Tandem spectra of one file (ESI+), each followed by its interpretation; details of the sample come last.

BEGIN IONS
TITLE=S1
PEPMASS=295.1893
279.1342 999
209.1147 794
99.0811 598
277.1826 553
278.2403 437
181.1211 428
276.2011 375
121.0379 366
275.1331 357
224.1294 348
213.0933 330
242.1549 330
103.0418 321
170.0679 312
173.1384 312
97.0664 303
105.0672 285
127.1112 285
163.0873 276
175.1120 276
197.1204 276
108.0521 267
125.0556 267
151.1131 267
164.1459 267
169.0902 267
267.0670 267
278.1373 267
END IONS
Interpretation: No confident match or formula. tR 229 s.

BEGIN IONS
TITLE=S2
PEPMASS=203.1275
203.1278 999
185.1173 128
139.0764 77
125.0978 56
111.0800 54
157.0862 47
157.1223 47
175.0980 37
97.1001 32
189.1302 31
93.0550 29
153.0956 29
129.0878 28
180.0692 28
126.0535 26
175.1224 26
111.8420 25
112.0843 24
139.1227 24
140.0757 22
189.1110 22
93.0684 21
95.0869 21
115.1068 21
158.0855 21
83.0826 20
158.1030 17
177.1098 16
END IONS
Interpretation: Ion C10H19O4+, likely [M+H]+ of C10H18O4; structure open. Estimated probability 0.72. tR 231 s.
Annotated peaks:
203.1278 precursor
189.1110 C9H17O4+ loss of CH2
185.1173 C10H17O3+ loss of H2O
175.0980 C8H15O4+ loss of C2H4
157.1223 C9H17O2+ loss of CH2O2
157.0862 C8H13O3+ loss of C2H6O
139.0764 C8H11O2+ loss of C2H8O2
125.0978 C8H13O+ loss of C2H6O3
111.0800 C7H11O+ loss of C3H8O3
97.1001 C7H13+
95.0869 C7H11+
93.0684 C7H9+
93.0550 C3H9O3+

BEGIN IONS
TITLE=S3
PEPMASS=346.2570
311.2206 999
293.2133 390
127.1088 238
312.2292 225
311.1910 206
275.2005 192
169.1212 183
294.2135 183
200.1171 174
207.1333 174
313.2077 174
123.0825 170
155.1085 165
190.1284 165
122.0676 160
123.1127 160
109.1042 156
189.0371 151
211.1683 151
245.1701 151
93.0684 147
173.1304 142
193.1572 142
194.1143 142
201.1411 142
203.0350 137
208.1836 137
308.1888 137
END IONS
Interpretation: Tentative composition C18H36NO5+. A better scan would help confirm this. Much of the strong signal is not assigned to this ion. tR 232 s.

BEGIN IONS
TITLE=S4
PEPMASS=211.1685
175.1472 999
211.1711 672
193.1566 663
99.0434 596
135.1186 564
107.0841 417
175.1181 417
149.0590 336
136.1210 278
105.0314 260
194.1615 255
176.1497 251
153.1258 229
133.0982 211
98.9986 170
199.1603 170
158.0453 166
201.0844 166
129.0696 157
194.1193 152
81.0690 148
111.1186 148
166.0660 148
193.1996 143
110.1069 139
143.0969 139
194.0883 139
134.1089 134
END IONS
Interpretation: Ion formula C13H23O2+; adduct and structure open. tR 233 s.

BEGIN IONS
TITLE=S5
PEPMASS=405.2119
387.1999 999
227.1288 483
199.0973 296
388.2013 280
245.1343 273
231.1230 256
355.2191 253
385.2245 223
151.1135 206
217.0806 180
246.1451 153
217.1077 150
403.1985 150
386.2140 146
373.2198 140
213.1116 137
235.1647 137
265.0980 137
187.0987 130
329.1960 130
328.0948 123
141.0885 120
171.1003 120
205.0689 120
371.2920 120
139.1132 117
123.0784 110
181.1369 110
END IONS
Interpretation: Formula candidates: C20H29N4O5+ 0.17. Mass differences fit H2O to 387.1999. Low-mass fragments fit 151.1135 C10H15O+. tR 234 s.

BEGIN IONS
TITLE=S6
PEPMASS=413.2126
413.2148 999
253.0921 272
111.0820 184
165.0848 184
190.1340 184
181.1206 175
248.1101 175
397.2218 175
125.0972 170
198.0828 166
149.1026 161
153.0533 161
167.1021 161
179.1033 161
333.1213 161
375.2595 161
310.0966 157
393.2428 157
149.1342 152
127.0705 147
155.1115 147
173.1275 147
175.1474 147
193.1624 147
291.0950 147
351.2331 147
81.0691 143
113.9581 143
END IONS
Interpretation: Ion formula C19H34NaO8+; adduct and structure open. This ion alone may not settle the call. tR 235 s.

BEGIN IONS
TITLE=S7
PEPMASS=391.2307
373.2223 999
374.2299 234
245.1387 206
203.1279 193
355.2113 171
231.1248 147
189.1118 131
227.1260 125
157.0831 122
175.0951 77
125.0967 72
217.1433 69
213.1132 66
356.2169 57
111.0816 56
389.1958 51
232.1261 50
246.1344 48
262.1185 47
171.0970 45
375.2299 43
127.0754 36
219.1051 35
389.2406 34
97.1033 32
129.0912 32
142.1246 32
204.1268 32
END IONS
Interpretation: Tentative composition C19H35O8+. tR 236 s.
Annotated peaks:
373.2223 C19H33O7+ loss of H2O
355.2113 C19H31O6+ loss of 2 H2O
245.1387 C12H21O5+
231.1248 C11H19O5+
227.1260 C12H19O4+
217.1433 C11H21O4+
213.1132 C11H17O4+
203.1279 C10H19O4+
189.1118 C9H17O4+
175.0951 C8H15O4+
125.0967 C8H13O+
111.0816 C7H11O+

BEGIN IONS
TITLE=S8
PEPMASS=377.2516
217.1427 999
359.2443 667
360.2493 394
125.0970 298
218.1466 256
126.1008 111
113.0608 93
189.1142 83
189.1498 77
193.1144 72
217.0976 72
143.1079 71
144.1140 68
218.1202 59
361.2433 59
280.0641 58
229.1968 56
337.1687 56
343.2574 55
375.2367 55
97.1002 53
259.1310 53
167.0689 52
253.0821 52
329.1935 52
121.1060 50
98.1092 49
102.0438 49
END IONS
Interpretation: Tentative composition C19H37O7+. tR 237 s.
Annotated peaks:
359.2443 C19H35O6+ loss of H2O
329.1935 C17H29O6+ loss of C2H8O
229.1968 C17H25+
217.1427 C11H21O4+
189.1498 C10H21O3+
189.1142 C9H17O4+
167.0689 C9H11O3+
143.1079 C8H15O2+
125.0970 C8H13O+
113.0608 C6H9O2+
97.1002 C7H13+

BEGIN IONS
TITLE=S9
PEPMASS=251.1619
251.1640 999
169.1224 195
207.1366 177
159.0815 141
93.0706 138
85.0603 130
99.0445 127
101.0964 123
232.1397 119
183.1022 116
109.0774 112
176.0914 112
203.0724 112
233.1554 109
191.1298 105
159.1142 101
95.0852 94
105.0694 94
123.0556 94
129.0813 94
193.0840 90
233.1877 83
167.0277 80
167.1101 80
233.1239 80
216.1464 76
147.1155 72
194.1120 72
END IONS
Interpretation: Ion formula C15H23O3+; adduct and structure open. A better scan would help confirm this. tR 238 s.

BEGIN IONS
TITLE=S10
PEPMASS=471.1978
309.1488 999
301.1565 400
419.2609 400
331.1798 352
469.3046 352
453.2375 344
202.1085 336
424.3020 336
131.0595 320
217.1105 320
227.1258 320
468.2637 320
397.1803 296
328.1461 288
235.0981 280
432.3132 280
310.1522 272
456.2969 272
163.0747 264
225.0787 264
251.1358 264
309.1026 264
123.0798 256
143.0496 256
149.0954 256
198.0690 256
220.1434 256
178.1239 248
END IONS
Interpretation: Tentative composition C26H31O8+. A better scan would help confirm this. tR 239 s.

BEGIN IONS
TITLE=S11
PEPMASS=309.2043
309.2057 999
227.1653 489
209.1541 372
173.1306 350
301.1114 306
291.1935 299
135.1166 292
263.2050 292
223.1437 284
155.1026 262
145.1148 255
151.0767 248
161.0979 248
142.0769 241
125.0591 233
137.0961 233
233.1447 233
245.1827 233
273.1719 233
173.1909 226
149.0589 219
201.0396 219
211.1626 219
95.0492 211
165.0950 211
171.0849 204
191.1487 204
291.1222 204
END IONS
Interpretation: Tentative composition C18H29O4+. Estimated probability 0.52. tR 241 s.
Annotated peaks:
309.2057 precursor
291.1935 C18H27O3+ loss of H2O
227.1653 C13H23O3+ loss of C5H6O
209.1541 C13H21O2+
173.1909 C11H25O+
173.1306 C13H17+
161.0979 C11H13O+
151.0767 C9H11O2+
149.0589 C9H9O2+
137.0961 C9H13O+
135.1166 C10H15+
125.0591 C7H9O2+
95.0492 C6H7O+

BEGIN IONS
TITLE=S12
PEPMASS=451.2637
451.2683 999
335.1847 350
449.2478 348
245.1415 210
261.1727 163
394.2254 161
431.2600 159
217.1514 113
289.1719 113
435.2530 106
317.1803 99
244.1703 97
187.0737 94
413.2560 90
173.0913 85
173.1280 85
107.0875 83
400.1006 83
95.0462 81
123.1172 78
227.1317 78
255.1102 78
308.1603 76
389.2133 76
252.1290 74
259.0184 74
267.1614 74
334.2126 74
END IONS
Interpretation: Mass differences fit HF to 431.2600. tR 241 s.

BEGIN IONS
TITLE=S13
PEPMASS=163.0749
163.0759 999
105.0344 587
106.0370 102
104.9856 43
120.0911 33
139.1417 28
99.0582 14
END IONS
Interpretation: Ion formula C10H11O2+; adduct and structure open. A better scan would help confirm this. Estimated probability 0.98. tR 241 s.
Candidates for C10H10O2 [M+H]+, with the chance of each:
37% Benzoylacetone, CC(=O)CC(=O)c1ccccc1
16% Allyl benzoate, C=CCOC(=O)c1ccccc1
47% something else
Annotated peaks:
163.0759 precursor
105.0344 C7H5O+ loss of C3H6O

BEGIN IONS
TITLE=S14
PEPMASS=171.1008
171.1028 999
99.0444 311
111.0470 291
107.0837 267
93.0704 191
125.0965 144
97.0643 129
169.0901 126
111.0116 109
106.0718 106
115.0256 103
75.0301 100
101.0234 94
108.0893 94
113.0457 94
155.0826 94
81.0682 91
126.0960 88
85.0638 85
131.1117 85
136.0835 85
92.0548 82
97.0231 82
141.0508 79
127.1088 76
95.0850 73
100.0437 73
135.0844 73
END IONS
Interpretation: Tentative composition C9H15O3+. tR 243 s.

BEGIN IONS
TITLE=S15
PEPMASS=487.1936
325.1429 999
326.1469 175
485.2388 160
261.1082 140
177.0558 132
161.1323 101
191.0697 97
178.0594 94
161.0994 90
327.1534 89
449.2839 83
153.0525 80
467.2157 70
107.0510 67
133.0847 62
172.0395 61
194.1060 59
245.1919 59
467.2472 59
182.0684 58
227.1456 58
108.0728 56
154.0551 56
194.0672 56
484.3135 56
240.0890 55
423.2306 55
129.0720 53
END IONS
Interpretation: Tentative composition C24H32NaO9+. Estimated probability 0.58. tR 243 s.
Annotated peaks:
327.1534 C18H24NaO4+
261.1082 C13H18NaO4+
245.1919 C17H25O+
227.1456 C16H19O+
177.0558 C10H9O3+
161.1323 C12H17+
153.0525 C6H10NaO3+
133.0847 C6H13O3+
107.0510 C7H7O+

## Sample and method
Source: Homo sapiens
Instrument: maXis
Material: skin swab, chest
Method: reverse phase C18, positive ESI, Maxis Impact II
Time: Week 12
Clinical group: healthy
Study: Lululemon clothes study
MassIVE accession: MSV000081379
